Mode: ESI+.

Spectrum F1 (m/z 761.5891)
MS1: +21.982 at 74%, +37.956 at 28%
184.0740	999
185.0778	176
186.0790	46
Probably PC 34:1, C42H82NO8P, as [M+H]+. The selected precursor is its M+1 isotope peak. Retention time: 13.0 min. CE 27.5.

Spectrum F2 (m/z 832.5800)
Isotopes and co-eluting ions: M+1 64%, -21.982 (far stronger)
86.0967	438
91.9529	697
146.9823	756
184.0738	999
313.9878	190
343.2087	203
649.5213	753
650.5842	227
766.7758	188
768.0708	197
Ion formula C46H84NNaO8P+; adduct and structure open. This scan alone may not settle the call. Retention time: 13.1 min. CE 27.5.

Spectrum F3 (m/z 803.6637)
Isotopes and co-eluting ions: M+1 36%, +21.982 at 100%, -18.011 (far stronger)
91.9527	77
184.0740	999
Tentative composition C45H92N2O7P+. This scan alone may not settle the call. Retention time: 13.2 min. CE 27.5.

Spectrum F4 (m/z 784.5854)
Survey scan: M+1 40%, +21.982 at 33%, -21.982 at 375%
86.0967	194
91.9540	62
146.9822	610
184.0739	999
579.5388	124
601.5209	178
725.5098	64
Tentative composition C42H84NNaO8P+. Retention time: 13.3 min. CE 27.5.

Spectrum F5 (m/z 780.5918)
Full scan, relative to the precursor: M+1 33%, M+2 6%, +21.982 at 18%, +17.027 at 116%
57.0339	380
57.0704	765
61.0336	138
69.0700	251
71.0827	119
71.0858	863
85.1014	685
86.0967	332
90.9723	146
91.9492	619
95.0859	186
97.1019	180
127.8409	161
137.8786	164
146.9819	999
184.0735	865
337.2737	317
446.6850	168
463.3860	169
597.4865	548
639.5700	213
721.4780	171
Tentative composition C45H83NO7P+. This scan alone may not settle the call. Retention time: 13.1 min. CE 27.5.

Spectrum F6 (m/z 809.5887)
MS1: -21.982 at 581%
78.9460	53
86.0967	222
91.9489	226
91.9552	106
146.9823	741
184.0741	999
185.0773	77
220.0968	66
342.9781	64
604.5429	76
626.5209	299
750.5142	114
Losses from the precursor: C3H9N to 750.5142. Tentative composition C44H84NNaO8P+. The selected precursor is its M+1 isotope peak. Retention time: 13.1 min. CE 27.5.

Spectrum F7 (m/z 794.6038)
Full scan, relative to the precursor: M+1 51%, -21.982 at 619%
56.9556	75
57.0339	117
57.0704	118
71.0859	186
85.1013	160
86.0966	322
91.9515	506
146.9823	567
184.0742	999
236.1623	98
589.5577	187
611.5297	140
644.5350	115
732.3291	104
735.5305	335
Losses from the precursor: C3H9N to 735.5305. Tentative composition C44H86NNaO7P+. Retention time: 13.2 min. CE 27.5.

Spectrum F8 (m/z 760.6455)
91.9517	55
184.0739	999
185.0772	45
[M+H]+ of SM 38:1;O2, C43H87N2O6P. The selected precursor is its M+1 isotope peak. The spectrum may be mixed. Retention time: 13.1 min. CE 27.5.

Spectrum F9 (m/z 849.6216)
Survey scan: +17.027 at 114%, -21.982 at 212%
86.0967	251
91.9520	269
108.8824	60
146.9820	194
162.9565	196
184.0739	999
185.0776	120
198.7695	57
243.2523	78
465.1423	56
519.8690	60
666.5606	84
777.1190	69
Tentatively the lipid SM 42:3;O2 (C47H91N2O6P, [M+K]+). This ion alone may not settle the call. Retention time: 13.1 min. CE 27.5.

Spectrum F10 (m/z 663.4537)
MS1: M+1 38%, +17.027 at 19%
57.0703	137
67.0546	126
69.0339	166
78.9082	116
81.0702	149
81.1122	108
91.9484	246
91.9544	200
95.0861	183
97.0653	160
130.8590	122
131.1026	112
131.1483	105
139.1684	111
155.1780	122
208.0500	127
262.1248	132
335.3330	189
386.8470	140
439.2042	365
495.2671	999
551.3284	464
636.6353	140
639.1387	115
Tentatively Tris(2,4-di-tert-butylphenyl)phosphate, CC(C)(C)c1ccc(OP(=O)(Oc2ccc(C(C)(C)C)cc2C(C)(C)C)Oc2ccc(C(C)(C)C)cc2C(C)(C)C)c(C(C)(C)C)c1 or a related isomer (C42H63O4P, [M+H]+). Retention time: 13.1 min. CE 27.5.
Candidates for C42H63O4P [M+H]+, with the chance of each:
  Tris(2,4-di-tert-butylphenyl)phosphate, CC(C)(C)c1ccc(OP(=O)(Oc2ccc(C(C)(C)C)cc2C(C)(C)C)Oc2ccc(C(C)(C)C)cc2C(C)(C)C)c(C(C)(C)C)c1, p=0.31
  tris(2,3-ditert-butylphenyl) phosphate, CC(C)(C)c1cccc(OP(=O)(Oc2cccc(C(C)(C)C)c2C(C)(C)C)Oc2cccc(C(C)(C)C)c2C(C)(C)C)c1C(C)(C)C, p=0.06
  tris(2,6-ditert-butylphenyl) phosphate, CC(C)(C)c1cccc(C(C)(C)C)c1OP(=O)(Oc1c(C(C)(C)C)cccc1C(C)(C)C)Oc1c(C(C)(C)C)cccc1C(C)(C)C, p=0.03
  something else, p=0.60

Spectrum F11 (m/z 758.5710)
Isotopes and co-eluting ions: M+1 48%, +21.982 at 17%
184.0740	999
Ion C42H81NO8P+, likely [M+H]+ of C42H80NO8P; structure open. Retention time: 13.2 min. CE 27.5.

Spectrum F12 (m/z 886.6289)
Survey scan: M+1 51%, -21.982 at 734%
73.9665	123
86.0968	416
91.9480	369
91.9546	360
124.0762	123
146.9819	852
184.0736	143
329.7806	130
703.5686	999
Ion C50H90NNaO8P+, likely [M+Na]+ of C50H90NO8P; structure open. Class: Glycerophospholipids. Retention time: 13.1 min. CE 27.5.

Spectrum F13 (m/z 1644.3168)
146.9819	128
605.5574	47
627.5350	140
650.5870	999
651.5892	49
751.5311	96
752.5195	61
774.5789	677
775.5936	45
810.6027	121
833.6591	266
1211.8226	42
Ion formula C94H182N4NaO12P2+; adduct and structure open. This ion alone may not settle the call. Much of the strong signal is not assigned to this ion. Retention time: 13.0 min. CE 27.5.

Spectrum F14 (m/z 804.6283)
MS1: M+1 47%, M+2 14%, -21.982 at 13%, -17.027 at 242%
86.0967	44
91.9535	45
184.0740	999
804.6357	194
Probably PC 37:1, C45H88NO8P, as [M+H]+. The selected precursor is its M+2 isotope peak. Retention time: 13.1 min. CE 27.5.

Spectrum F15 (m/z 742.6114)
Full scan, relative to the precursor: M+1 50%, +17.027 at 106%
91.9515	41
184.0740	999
Tentative composition C43H85NO6P+. This ion alone may not settle the call. Retention time: 13.1 min. CE 27.5.

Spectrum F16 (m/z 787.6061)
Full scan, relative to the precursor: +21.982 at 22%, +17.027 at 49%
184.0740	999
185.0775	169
Ion formula C44H85NO8P+; adduct and structure open. The selected precursor is its M+1 isotope peak. Retention time: 13.2 min. CE 27.5.

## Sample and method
Organism: Mus musculus
Mass spectrometer: Thermo Q Exactive Orbitrap
This injection: material: blood plasma; medium: control diet; treatment: dimethyl fumarate; sample source: Plasma
Project: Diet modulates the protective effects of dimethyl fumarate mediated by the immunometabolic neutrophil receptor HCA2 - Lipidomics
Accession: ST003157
